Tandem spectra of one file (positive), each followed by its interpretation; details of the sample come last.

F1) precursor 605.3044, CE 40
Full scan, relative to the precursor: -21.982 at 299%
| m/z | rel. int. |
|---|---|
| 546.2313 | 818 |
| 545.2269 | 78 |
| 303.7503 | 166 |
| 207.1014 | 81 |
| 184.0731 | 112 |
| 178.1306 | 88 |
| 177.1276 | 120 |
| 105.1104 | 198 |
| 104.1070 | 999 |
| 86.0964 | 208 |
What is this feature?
Mass differences fit C3H9N to 546.2313. Fragments with one fitting formula: 104.1070 C5H14NO+, 86.0964 C5H12N+. No formula scored well. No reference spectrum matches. RT 8.9 min.

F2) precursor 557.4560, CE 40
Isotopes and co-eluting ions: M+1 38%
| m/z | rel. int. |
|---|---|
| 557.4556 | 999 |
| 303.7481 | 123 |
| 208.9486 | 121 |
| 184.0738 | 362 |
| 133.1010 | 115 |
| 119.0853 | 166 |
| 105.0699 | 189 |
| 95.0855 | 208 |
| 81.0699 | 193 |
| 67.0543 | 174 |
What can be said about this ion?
Fragments with one fitting formula: 133.1010 C10H13+, 119.0853 C9H11+, 105.0699 C8H9+, 95.0855 C7H11+, 81.0699 C6H9+, 67.0543 C5H7+. No formula scored well. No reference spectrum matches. RT 8.9 min.

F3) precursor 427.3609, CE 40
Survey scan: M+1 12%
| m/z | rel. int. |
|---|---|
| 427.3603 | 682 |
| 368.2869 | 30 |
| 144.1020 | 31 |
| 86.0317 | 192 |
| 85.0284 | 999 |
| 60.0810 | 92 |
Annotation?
Fragments with one fitting formula: 85.0284 C4H5O2+, 60.0810 C3H10N+. No formula scored well. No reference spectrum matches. RT 8.9 min.

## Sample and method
Organism or sample type: Homo sapiens
MS platform: Thermo Q Exactive HF-X Orbitrap
Run details: treatment: beta-glucan; material: monocytes (cultured cells); method: reversed phase C18, positive mode; sample source: Cultured cells; chromatography: Reversed phase; ACQUITY UPLC BEH C18 (100 x 2.1mm,1.7um)
Title: Lactate activates trained immunity by fueling the tricarboxylic acid cycle and regulating histone lactylation
